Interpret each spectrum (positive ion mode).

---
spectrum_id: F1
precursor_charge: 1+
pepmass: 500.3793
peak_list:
  59.049: 43  # C3H7O+
  73.064: 29  # C4H9O+
  87.044: 5  # C4H7O2+
  115.074: 6  # C6H11O2+
  117.054: 25  # C5H9O3+
  117.090: 59  # C6H13O2+
  131.070: 100  # C6H11O3+
  145.085: 37  # C7H13O3+
  175.096: 7  # C8H15O4+
  175.132: 19  # C9H19O3+
  215.100: 4
  233.172: 5
  359.119: 5
  455.211: 6
  482.266: 7
Annotation: Likely PPG (8), CC(O)COC(C)COC(C)COC(C)COC(C)COC(C)COC(C)COC(C)CO (C24H50O9, [M+NH4]+). (p = 0.76). Retention time: 7.1 min.
Candidates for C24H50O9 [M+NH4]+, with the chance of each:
  PPG (8), CC(O)COC(C)COC(C)COC(C)COC(C)COC(C)COC(C)COC(C)CO, p=0.76
  CC(O)COCC(C)OC(C)(C)OC(C)COCC(C)OC(C)(C)OC(C)COCC(C)O, p=0.05
  other, p=0.19

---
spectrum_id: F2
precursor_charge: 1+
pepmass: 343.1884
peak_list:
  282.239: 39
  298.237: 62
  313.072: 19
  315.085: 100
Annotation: Best ion formula, uncertain: C14H32O7P+. This scan alone may not settle the call. Retention time: 7.3 min.

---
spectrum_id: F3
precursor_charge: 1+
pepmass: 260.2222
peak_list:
  70.065: 4  # C4H8N+
  71.085: 1
  81.069: 1
  88.075: 92  # C4H10NO+
  89.078: 3
  95.085: 1
  106.086: 100  # C4H12NO2+ (piece *N(CCO)CCO)
  107.089: 3
  155.143: 2
  199.169: 67  # C12H23O2+ loss of C2H7NO
  200.172: 7
  242.211: 4  # C14H28NO2+ loss of H2O
  260.222: 35  # C14H30NO3+ precursor
Annotation: Likely N,N-bis(2-hydroxyethyl)decanamide, CCCCCCCCCC(=O)N(CCO)CCO (C14H29NO3, [M+H]+). Likely class: Fatty Acyls. (p = 0.77). Retention time: 7.3 min.
Candidates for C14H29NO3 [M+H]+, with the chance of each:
  N,N-bis(2-hydroxyethyl)decanamide, CCCCCCCCCC(=O)N(CCO)CCO, p=0.77
  other, p=0.23

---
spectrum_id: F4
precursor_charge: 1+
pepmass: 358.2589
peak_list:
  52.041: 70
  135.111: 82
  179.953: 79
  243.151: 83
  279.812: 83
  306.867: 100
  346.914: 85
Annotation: The ion is C19H36NO5+. This scan alone may not settle the call. Retention time: 7.3 min.

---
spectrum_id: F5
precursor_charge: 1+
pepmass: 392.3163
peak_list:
  101.059: 7  # C5H9O2+
  115.075: 8  # C6H11O2+
  135.116: 11  # C10H15+
  136.061: 11
  149.132: 7  # C11H17+
  161.132: 7  # C12H17+
  189.104: 9
  247.168: 7  # C16H23O2+
  275.198: 7  # C18H27O2+
  321.255: 8
  339.265: 9
  342.206: 7
  357.277: 100  # C24H37O2+ loss of H2O + NH3
  360.215: 12
  374.266: 10
  374.304: 74  # C24H40NO2+ loss of H2O
  383.997: 22
Annotation: Likely formula C24H41NO3 ([M+H]+, ion C24H42NO3+). (p = 0.73). Retention time: 7.5 min.
Candidates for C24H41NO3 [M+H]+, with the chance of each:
  CC(CCC(=O)O)C1CCC2C3CCC4CC(N)CCC4(C)C3CC(O)C12C, p=0.09
  CC(CCC(=O)O)C1CCC2C3C(O)CC4CC(N)CCC4(C)C3CCC12C, p=0.09
  CC(CCC(=O)O)C1C(N)CC2C3CCC4CCCCC4(C)C3CC(O)C21C, p=0.04
  CC(CCC(=O)O)C1CCC2C3CCC4CC(O)CCC4(C)C3CC(N)C12C, p=0.03
  other, p=0.75

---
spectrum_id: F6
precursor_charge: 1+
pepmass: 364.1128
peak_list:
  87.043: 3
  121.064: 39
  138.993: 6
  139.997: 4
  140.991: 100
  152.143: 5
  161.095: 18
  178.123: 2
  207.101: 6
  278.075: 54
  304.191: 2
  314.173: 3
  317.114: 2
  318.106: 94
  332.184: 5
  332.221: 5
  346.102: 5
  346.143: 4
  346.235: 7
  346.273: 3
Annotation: Best ion formula, uncertain: C19H21ClNO4+. The selected precursor is its M+2 isotope peak. Retention time: 7.6 min.

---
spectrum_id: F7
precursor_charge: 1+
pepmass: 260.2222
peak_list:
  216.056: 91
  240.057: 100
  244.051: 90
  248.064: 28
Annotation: The ion is C14H30NO3+. This scan alone may not settle the call. Retention time: 7.6 min.

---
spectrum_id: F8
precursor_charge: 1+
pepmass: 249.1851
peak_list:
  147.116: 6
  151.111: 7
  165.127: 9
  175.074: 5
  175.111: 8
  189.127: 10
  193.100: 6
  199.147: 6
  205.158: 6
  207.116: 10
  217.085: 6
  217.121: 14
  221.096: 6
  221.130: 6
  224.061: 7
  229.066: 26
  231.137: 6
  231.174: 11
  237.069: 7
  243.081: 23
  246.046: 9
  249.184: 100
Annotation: Best ion formula, uncertain: C16H25O2+. Retention time: 7.6 min.

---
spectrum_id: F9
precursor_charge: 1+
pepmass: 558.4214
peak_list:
  57.033: 5  # C3H5O+
  58.905: 3
  59.049: 69  # C3H7O+
  61.005: 3
  62.053: 3
  73.064: 14  # C4H9O+
  75.044: 5  # C3H7O2+
  87.037: 3
  99.079: 5  # C6H11O+
  115.075: 8  # C6H11O2+
  117.054: 6  # C5H9O3+
  117.090: 100  # C6H13O2+
  131.070: 49  # C6H11O3+
  135.101: 3
  142.961: 3
  145.085: 17  # C7H13O3+
  175.132: 26  # C9H19O3+
  218.043: 3
  225.042: 3
  233.174: 5  # C12H25O4+
  240.240: 4
  249.273: 3
Annotation: Likely PPG (9), CC(O)COC(C)COC(C)COC(C)COC(C)COC(C)COC(C)COC(C)COC(C)CO (C27H56O10, [M+NH4]+). (p = 0.90). Retention time: 7.7 min.
Candidates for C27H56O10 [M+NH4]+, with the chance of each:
  PPG (9), CC(O)COC(C)COC(C)COC(C)COC(C)COC(C)COC(C)COC(C)COC(C)CO, p=0.90
  other, p=0.10

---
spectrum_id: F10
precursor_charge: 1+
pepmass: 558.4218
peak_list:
  57.044: 3
  59.049: 77  # C3H7O+
  63.993: 3
  73.064: 11  # C4H9O+
  95.991: 3
  99.080: 4  # C6H11O+
  101.095: 5  # C6H13O+
  105.937: 3
  115.075: 5  # C6H11O2+
  117.091: 100  # C6H13O2+
  131.070: 42  # C6H11O3+
  145.085: 17  # C7H13O3+
  175.132: 28  # C9H19O3+
  215.088: 4
  226.972: 3
  233.174: 13  # C12H25O4+
  240.218: 6
  288.152: 3
  389.863: 3
  430.760: 3
  487.682: 3
  523.666: 3
Annotation: Likely PPG (9), CC(O)COC(C)COC(C)COC(C)COC(C)COC(C)COC(C)COC(C)COC(C)CO (C27H56O10, [M+NH4]+). (p = 0.90). Retention time: 7.7 min.
Candidates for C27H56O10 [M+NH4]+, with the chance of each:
  PPG (9), CC(O)COC(C)COC(C)COC(C)COC(C)COC(C)COC(C)COC(C)COC(C)CO, p=0.90
  other, p=0.10

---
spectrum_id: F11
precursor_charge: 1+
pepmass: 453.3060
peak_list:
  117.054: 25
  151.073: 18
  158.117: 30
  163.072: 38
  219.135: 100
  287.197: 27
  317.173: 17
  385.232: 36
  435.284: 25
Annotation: Small ions: 158.117 C8H16NO2+, 117.054 C5H9O3+. No confident formula. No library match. Retention time: 7.8 min.

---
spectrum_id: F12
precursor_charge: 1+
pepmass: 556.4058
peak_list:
  59.049: 61  # C3H7O+
  73.064: 12  # C4H9O+
  85.028: 23  # C4H5O2+
  97.064: 12  # C6H9O+
  115.075: 100  # C6H11O2+
  117.054: 24  # C5H9O3+
  117.090: 59  # C6H13O2+
  119.084: 8  # C9H11+
  130.085: 19
  131.070: 39  # C6H11O3+
  133.100: 7  # C10H13+
  144.101: 7
  175.132: 13  # C9H19O3+
  189.162: 8  # C14H21+
  190.167: 7
  203.179: 6  # C15H23+
  333.204: 10
  334.208: 21
  391.146: 15
  392.146: 14
  409.152: 9
  410.155: 8
Annotation: Likely formula C27H54O10 ([M+NH4]+, ion C27H58NO10+). This scan alone may not settle the call. (p = 0.90). Retention time: 8.0 min.

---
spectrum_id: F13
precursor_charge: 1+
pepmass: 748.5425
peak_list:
  57.033: 20  # C3H5O+
  59.049: 47  # C3H7O+
  73.028: 15  # C3H5O2+
  73.064: 13  # C4H9O+
  75.044: 42  # C3H7O2+
  87.043: 9  # C4H7O2+
  89.059: 17  # C4H9O2+
  91.038: 8  # C3H7O3+
  97.064: 12  # C6H9O+
  99.080: 22  # C6H11O+
  113.059: 27  # C6H9O2+
  115.075: 80  # C6H11O2+
  117.091: 57  # C6H13O2+
  131.070: 35  # C6H11O3+
  133.085: 100  # C6H13O3+
  145.085: 9  # C7H13O3+
  173.117: 58  # C9H17O3+
  175.132: 15  # C9H19O3+
  177.111: 7  # C8H17O4+
  191.127: 24  # C9H19O4+
  249.168: 10  # C12H25O5+
  611.812: 6
Annotation: Likely formula C36H74O14 ([M+NH4]+, ion C36H78NO14+). (p = 0.83). Retention time: 8.1 min.
Candidates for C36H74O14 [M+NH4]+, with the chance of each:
  CC(O)COC(C)COC(C)COC(C)COC(C)COC(C)COC(C)COC(C)COC(C)COC(C)COC(C)COCC(O)CO (in silico), p=0.04
  OCCCOCCCOCCCOCCCOCC(COCCCOCCCOCCCOCCCO)OCCCOCCCOCCCO, p=0.03
  CC(O)COC(C)COC(C)COC(C)COC(C)COC(C)COC(C)COC(C)COC(C)COC(C)COC(C)COC(CO)CO (in silico), p=0.03
  other, p=0.90

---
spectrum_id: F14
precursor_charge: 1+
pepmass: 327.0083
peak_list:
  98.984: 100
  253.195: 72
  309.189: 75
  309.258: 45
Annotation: Best ion formula, uncertain: C9H19Cl3O4P+. Retention time: 8.1 min.

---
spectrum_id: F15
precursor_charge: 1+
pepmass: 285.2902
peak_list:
  86.096: 1
  240.232: 100  # C15H30NO+ loss of C2H7N
  241.235: 15
  285.289: 82  # C17H37N2O+ precursor
Annotation: Likely formula C17H36N2O ([M+H]+, ion C17H37N2O+). (p = 0.85). Retention time: 8.2 min.
Candidates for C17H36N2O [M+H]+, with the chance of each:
  N-[3-(Dimethylamino)propyl]dodecanamide, CCCCCCCCCCCC(=O)NCCCN(C)C, p=0.28
  N-[2-(dimethylamino)ethyl]tridecanamide, CCCCCCCCCCCCC(=O)NCCN(C)C, p=0.06
  N-[3-(ethylamino)propyl]dodecanamide, CCCCCCCCCCCC(=O)NCCCNCC, p=0.04
  other, p=0.62

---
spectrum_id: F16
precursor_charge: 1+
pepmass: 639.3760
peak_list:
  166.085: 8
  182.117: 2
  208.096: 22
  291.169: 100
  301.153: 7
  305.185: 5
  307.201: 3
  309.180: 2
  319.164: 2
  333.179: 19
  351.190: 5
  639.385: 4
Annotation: Small ions: 166.085 C9H12NO2+. Tentative formulas, best first: C35H51N4O7+ (score 0.12, explains 95%). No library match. Retention time: 8.3 min.

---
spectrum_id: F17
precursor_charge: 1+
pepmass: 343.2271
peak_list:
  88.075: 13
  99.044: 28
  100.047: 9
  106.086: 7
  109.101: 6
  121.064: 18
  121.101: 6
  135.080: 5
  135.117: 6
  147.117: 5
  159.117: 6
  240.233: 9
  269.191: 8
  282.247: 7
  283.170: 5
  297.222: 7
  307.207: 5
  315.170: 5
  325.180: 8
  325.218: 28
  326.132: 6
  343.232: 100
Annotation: Small ions: 135.080 C9H11O+, 121.064 C8H9O+, 109.101 C8H13+, 106.086 C4H12NO2+, 99.044 C5H7O2+, 88.075 C4H10NO+. No confident formula. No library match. Retention time: 8.3 min.

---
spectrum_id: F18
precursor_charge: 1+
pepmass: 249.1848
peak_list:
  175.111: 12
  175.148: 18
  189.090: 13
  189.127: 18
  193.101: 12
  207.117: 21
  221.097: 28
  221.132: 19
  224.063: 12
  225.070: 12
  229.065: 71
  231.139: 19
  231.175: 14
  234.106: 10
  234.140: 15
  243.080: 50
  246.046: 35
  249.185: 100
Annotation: The ion is C16H25O2+. This scan alone may not settle the call. Retention time: 8.6 min.

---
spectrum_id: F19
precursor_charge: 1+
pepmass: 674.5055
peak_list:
  59.047: 9
  59.049: 68  # C3H7O+
  99.081: 8  # C6H11O+
  115.075: 12  # C6H11O2+
  117.090: 100  # C6H13O2+
  131.070: 24  # C6H11O3+
  138.181: 5
  145.086: 16  # C7H13O3+
  175.132: 22  # C9H19O3+
  233.175: 8  # C12H25O4+
Annotation: Likely PPG (11), CC(O)COC(C)COC(C)COC(C)COC(C)COC(C)COC(C)COC(C)COC(C)COC(C)COC(C)CO (C33H68O12, [M+NH4]+). (p = 0.87). Retention time: 8.7 min.
Candidates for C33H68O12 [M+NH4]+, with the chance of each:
  PPG (11), CC(O)COC(C)COC(C)COC(C)COC(C)COC(C)COC(C)COC(C)COC(C)COC(C)COC(C)CO, p=0.87
  other, p=0.13

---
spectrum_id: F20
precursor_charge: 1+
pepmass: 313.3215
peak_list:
  86.096: 1
  268.263: 100  # C17H34NO+ loss of C2H7N
  269.266: 26
  313.321: 100  # C19H41N2O+ precursor
Annotation: Likely N-[3-(dimethylamino)propyl]tetradecanamide, CCCCCCCCCCCCCC(=O)NCCCN(C)C or a close isomer (C19H40N2O, [M+H]+). (p = 0.81). Retention time: 8.8 min.
Candidates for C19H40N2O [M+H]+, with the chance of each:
  N-[3-(dimethylamino)propyl]tetradecanamide, CCCCCCCCCCCCCC(=O)NCCCN(C)C, p=0.81
  other, p=0.19

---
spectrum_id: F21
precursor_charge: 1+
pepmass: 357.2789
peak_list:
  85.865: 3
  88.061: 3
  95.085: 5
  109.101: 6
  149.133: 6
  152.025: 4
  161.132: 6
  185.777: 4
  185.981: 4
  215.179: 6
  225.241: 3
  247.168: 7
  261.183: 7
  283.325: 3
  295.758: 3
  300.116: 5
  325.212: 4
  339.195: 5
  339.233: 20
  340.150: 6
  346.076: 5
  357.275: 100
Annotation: The ion is C24H37O2+. This scan alone may not settle the call. Retention time: 8.8 min.

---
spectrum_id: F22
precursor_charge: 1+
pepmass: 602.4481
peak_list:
  71.086: 26  # C5H11+
  85.101: 20  # C6H13+
  87.900: 12
  89.059: 100  # C4H9O2+
  129.019: 13  # C5H5O4+
  131.951: 11
  133.085: 88  # C6H13O3+
  150.899: 14
  151.157: 11
  177.113: 22
  185.962: 11
  210.082: 12
  356.237: 11
  430.058: 12
  431.367: 12
Annotation: Likely formula C29H60O11 ([M+NH4]+, ion C29H64NO11+). This scan alone may not settle the call. (p = 0.89). Retention time: 9.0 min.

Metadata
Source given for the study: environmental samples
Instrument: LTQ Orbitrap Elite
Sample metadata: latitude and longitude as deposited: 32.55 N, 117.08 W; setting: river water (Tijuana River); site: Tijuana River; extract: PPL solid-phase extraction; method: LC-MS/MS positive mode, LTQ Orbitrap Elite; material: seawater or river water
Title: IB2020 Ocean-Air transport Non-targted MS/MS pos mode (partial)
